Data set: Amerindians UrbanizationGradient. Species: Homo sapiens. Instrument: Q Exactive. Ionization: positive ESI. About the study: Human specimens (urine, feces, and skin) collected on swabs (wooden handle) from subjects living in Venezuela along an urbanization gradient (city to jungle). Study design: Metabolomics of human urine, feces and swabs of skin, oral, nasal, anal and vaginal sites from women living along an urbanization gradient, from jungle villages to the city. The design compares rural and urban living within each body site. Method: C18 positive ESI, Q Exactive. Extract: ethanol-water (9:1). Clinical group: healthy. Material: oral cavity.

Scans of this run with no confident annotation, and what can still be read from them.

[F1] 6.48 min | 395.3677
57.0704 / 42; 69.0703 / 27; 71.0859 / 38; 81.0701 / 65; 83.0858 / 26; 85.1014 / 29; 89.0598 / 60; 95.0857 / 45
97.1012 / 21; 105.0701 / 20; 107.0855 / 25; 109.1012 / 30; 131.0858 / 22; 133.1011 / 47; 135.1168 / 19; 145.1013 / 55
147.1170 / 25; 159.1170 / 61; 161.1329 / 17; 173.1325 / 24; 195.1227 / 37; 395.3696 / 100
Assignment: Tentative composition C29H47+.
Assigned peaks: 57.0704 = C4H9+; 69.0703 = C5H9+; 71.0859 = C5H11+; 81.0701 = C6H9+; 83.0858 = C6H11+; 85.1014 = C6H13+; 95.0857 = C7H11+; 97.1012 = C7H13+; 105.0701 = C8H9+; 107.0855 = C8H11+; 109.1012 = C8H13+; 131.0858 = C10H11+; 133.1011 = C10H13+; 135.1168 = C10H15+; 145.1013 = C11H13+; 147.1170 = C11H15+; 159.1170 = C12H15+; 161.1329 = C12H17+; 173.1325 = C13H17+; 395.3696 = C29H47+ precursor

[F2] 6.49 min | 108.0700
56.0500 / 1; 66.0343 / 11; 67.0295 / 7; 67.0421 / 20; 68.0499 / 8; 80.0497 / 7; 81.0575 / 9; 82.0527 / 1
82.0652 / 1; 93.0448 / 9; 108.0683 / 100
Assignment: Low-mass fragments fit 93.0448 C5H5N2+, 80.0497 C5H6N+, 68.0499 C4H6N+, 67.0295 C3H3N2+, 66.0343 C4H4N+. No formula scored well. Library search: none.

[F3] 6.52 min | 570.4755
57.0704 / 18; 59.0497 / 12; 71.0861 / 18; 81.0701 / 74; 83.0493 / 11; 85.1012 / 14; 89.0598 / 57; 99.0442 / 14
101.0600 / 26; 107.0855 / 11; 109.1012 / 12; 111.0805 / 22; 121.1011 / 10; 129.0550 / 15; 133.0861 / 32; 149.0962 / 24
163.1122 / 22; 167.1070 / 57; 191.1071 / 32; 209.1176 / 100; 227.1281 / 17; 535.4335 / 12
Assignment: Tentative composition C33H64NO6+. This ion alone may not settle the call.
Assigned peaks: 57.0704 = C4H9+; 59.0497 = C3H7O+; 71.0861 = C5H11+; 81.0701 = C6H9+; 83.0493 = C5H7O+; 85.1012 = C6H13+; 99.0442 = C5H7O2+; 101.0600 = C5H9O2+; 107.0855 = C8H11+; 109.1012 = C8H13+; 111.0805 = C7H11O+; 129.0550 = C6H9O3+; 149.0962 = C10H13O+; 163.1122 = C11H15O+; 167.1070 = C10H15O2+; 191.1071 = C12H15O2+; 209.1176 = C12H17O3+; 227.1281 = C12H19O4+; 535.4335 = C33H59O5+ loss of H2O + NH3

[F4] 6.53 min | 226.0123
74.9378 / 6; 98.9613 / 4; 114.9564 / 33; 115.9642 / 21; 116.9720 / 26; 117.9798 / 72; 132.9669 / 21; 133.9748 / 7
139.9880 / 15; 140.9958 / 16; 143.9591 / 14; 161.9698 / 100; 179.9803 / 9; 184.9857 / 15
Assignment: Reads as inorganic or metal-containing ion.

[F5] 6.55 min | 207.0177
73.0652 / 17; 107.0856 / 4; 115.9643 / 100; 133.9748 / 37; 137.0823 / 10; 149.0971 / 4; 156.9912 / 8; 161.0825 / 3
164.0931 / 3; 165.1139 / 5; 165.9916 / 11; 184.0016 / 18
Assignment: Reads as inorganic or metal-containing ion. This scan alone may not settle the call.

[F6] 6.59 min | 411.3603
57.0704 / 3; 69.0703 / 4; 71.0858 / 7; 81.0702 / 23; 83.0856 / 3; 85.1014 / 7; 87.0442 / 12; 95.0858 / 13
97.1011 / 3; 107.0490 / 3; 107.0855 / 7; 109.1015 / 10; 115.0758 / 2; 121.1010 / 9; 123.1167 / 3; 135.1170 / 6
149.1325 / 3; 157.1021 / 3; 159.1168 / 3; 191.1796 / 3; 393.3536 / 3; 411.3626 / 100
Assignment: Likely formula C29H46O ([M+H]+, ion C29H47O+).
Ranked candidates: Stigmasta-3,5-dien-7-one, CCC(CCC(C)C1CCC2C3C(=O)C=C4C=CCCC4(C)C3CCC12C)C(C)C as [M+H]+ (0.32); CCC(CCC(C)C1CCC2C3C(=O)C=C4CC(O)CCC4(C)C3CCC12C)C(C)C as [M+H-H2O]+ (0.06); Stigmasta-4,6-dien-3-one, CCC(CCC(C)C1CCC2C3C=CC4=CC(=O)CCC4(C)C3CCC12C)C(C)C as [M+H]+ (0.04); other (0.58)
Assigned peaks: 57.0704 = C4H9+; 69.0703 = C5H9+; 71.0858 = C5H11+; 81.0702 = C6H9+; 83.0856 = C6H11+; 85.1014 = C6H13+; 95.0858 = C7H11+; 97.1011 = C7H13+; 107.0490 = C7H7O+; 107.0855 = C8H11+; 109.1015 = C8H13+; 123.1167 = C9H15+; 135.1170 = C10H15+; 149.1325 = C11H17+; 157.1021 = C12H13+; 159.1168 = C12H15+; 191.1796 = C14H23+; 393.3536 = C29H45+ loss of H2O; 411.3626 = C29H47O+ precursor

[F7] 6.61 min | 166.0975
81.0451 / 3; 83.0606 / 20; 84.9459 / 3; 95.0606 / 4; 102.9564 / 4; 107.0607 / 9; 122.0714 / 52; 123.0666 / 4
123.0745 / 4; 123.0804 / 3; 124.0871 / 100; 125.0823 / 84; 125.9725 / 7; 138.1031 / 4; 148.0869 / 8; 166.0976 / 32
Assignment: Likely formula C8H11N3O ([M+H]+, ion C8H12N3O+).
Ranked candidates for C8H11N3O [M+H]+: N-[(2-methylpyrimidin-4-yl)methyl]acetamide, CC(=O)NCc1ccnc(C)n1 (0.05); CC(=O)Cc1cnc(C)nc1N (in silico) (0.05); Cc1ncc(CCC=O)c(N)n1 (in silico) (0.03); other (0.87)
Assigned peaks: 83.0606 = C4H7N2+ loss of C4H5NO; 107.0607 = C6H7N2+ loss of C2H5NO; 122.0714 = C6H8N3+ loss of C2H4O; 124.0871 = C6H10N3+ loss of C2H2O; 138.1031 = C7H12N3+ loss of CO; 148.0869 = C8H10N3+ loss of H2O; 166.0976 = C8H12N3O+ precursor

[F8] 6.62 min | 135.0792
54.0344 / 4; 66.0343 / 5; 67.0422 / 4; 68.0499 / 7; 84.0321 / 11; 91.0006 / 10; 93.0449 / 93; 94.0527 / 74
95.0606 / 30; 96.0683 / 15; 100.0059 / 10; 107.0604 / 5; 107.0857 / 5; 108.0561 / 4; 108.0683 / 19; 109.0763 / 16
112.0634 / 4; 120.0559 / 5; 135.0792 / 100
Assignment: Mass differences fit HCN to 108.0683. Low-mass fragments fit 107.0857 C8H11+, 107.0604 C6H7N2+, 95.0606 C5H7N2+, 93.0449 C5H5N2+, 68.0499 C4H6N+. No formula scored well. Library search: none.

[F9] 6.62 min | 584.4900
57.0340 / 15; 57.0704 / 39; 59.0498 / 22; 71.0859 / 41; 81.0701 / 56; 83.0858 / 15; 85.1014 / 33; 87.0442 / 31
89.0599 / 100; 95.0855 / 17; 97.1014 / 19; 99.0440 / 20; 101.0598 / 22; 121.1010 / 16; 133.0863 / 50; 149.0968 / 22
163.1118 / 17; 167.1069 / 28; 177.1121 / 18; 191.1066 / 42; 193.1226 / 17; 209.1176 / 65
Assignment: Tentative composition C34H66NO6+. This ion alone may not settle the call.
Assigned peaks: 57.0340 = C3H5O+; 57.0704 = C4H9+; 59.0498 = C3H7O+; 71.0859 = C5H11+; 81.0701 = C6H9+; 83.0858 = C6H11+; 85.1014 = C6H13+; 87.0442 = C4H7O2+; 95.0855 = C7H11+; 97.1014 = C7H13+; 99.0440 = C5H7O2+; 101.0598 = C5H9O2+; 149.0968 = C10H13O+; 163.1118 = C11H15O+; 167.1069 = C10H15O2+; 191.1066 = C12H15O2+; 193.1226 = C12H17O2+; 209.1176 = C12H17O3+

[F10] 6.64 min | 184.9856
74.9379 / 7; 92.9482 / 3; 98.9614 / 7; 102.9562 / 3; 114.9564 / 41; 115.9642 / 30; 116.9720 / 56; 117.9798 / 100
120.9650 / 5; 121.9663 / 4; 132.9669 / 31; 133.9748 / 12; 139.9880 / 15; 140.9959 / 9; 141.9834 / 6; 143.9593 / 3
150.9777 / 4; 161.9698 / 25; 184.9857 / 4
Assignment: Reads as inorganic or metal-containing ion.

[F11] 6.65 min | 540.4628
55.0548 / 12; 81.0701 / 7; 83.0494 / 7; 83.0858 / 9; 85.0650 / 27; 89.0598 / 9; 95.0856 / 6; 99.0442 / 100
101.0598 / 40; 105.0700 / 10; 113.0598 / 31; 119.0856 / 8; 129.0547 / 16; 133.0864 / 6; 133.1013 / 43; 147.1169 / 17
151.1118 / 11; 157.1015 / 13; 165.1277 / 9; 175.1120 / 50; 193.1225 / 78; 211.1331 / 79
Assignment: Tentative composition C32H62NO5+.
Assigned peaks: 55.0548 = C4H7+; 81.0701 = C6H9+; 83.0494 = C5H7O+; 83.0858 = C6H11+; 85.0650 = C5H9O+; 95.0856 = C7H11+; 99.0442 = C5H7O2+; 101.0598 = C5H9O2+; 105.0700 = C8H9+; 113.0598 = C6H9O2+; 119.0856 = C9H11+; 129.0547 = C6H9O3+; 133.1013 = C10H13+; 147.1169 = C11H15+; 151.1118 = C10H15O+; 157.1015 = C12H13+; 165.1277 = C11H17O+; 175.1120 = C12H15O+; 193.1225 = C12H17O2+; 211.1331 = C12H19O3+

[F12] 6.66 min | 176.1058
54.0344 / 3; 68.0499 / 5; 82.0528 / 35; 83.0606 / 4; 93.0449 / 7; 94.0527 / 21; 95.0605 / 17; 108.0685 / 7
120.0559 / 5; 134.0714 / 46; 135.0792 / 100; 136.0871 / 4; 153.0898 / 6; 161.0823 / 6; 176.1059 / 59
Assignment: Tentative composition C11H14NO+. The call may need more than this one scan.

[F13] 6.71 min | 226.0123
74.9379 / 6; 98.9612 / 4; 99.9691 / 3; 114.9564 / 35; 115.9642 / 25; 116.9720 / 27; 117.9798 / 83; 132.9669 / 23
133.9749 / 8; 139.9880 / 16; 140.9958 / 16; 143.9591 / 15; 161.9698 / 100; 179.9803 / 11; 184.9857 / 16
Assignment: Reads as inorganic or metal-containing ion.

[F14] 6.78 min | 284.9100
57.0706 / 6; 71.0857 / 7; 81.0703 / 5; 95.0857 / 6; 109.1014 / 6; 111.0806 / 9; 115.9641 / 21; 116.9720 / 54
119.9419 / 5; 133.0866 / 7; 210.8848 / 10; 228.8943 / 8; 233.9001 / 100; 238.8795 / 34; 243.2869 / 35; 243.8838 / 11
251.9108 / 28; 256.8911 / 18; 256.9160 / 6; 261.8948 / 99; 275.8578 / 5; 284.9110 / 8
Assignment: Reads as inorganic or metal-containing ion.

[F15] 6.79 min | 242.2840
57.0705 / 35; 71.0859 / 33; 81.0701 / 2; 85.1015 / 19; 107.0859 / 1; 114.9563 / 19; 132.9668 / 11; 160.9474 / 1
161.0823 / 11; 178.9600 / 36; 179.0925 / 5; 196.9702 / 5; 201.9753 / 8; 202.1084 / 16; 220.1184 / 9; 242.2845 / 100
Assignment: The ion is C16H36N+.

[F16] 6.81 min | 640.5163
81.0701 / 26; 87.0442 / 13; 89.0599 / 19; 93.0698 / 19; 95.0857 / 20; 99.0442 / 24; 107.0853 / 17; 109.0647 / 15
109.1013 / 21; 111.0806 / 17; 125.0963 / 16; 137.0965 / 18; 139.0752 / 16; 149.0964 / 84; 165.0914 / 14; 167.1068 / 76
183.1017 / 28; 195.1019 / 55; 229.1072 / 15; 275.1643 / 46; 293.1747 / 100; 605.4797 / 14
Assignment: Mass differences fit H2O + NH3 to 605.4797. Low-mass fragments fit 149.0964 C10H13O+, 137.0965 C9H13O+, 109.1013 C8H13+, 107.0853 C8H11+, 95.0857 C7H11+, 93.0698 C7H9+, 89.0599 C4H9O2+, 87.0442 C4H7O2+, 81.0701 C6H9+. Possible markers: 89.0599 (polyethylene glycol unit). Tentative formulas, best first: C37H70NO7+ (score 0.45, explains 100%). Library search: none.

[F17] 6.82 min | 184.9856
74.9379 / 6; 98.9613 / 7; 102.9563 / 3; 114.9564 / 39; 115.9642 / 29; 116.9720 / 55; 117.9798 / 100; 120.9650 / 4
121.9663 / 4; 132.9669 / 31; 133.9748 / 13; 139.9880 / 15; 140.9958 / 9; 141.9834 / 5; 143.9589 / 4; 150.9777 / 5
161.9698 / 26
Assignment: Reads as inorganic or metal-containing ion.

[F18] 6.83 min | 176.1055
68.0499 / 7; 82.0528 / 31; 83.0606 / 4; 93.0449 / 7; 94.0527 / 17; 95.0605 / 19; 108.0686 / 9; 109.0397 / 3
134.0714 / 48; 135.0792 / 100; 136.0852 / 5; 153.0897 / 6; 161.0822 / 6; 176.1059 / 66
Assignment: Low-mass fragments fit 68.0499 C4H6N+. No formula scored well. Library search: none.

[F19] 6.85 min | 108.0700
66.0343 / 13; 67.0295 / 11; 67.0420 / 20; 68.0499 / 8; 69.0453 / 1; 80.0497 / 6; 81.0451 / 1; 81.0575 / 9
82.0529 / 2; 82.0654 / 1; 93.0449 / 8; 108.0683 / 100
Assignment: Low-mass fragments fit 93.0449 C5H5N2+, 81.0451 C4H5N2+, 80.0497 C5H6N+, 68.0499 C4H6N+, 67.0295 C3H3N2+, 66.0343 C4H4N+. No formula scored well. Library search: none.

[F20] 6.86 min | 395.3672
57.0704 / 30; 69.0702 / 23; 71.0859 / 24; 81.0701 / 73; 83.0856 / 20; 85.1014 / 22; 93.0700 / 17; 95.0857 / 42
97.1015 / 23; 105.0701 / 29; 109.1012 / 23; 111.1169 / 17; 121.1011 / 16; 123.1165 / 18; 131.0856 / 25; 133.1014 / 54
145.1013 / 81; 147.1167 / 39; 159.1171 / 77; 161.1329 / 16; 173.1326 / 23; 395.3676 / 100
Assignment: Likely formula C29H50O2 ([M+H-2H2O]+, ion C29H47+). Class: Steroids and steroid derivatives.
Assigned peaks: 57.0704 = C4H9+; 69.0702 = C5H9+; 71.0859 = C5H11+; 81.0701 = C6H9+; 83.0856 = C6H11+; 85.1014 = C6H13+; 93.0700 = C7H9+; 95.0857 = C7H11+; 97.1015 = C7H13+; 105.0701 = C8H9+; 109.1012 = C8H13+; 111.1169 = C8H15+; 123.1165 = C9H15+; 131.0856 = C10H11+; 133.1014 = C10H13+; 145.1013 = C11H13+; 147.1167 = C11H15+; 159.1171 = C12H15+; 161.1329 = C12H17+; 173.1326 = C13H17+; 395.3676 = C29H47+ precursor

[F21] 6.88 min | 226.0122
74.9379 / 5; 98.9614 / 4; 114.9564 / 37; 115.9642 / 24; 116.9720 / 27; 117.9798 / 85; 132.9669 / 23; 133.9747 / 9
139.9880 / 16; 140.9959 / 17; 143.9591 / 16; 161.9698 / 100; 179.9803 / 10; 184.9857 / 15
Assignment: Reads as inorganic or metal-containing ion.

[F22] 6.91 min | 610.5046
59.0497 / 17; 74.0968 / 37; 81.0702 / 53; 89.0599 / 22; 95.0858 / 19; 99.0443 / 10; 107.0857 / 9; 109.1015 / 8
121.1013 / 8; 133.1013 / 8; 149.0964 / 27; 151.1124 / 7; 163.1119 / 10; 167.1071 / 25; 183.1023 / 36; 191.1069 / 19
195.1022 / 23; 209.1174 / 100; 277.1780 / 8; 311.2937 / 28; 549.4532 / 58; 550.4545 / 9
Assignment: Tentative formulas, best first: C36H68NO6+ (score 0.86, explains 94%). Assuming C36H68NO6+: main product ions: 549.4532 C34H61O5+, 311.2937 C20H39O2+, 209.1174 C12H17O3+, 195.1022 C11H15O3+, 191.1069 C12H15O2+, 183.1023 C10H15O3+, 167.1071 C10H15O2+, 163.1119 C11H15O+, 151.1124 C10H15O+, 149.0964 C10H13O+, 133.1013 C10H13+, 109.1015 C8H13+, 107.0857 C8H11+, 99.0443 C5H7O2+, 95.0858 C7H11+, 81.0702 C6H9+, 59.0497 C3H7O+. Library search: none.
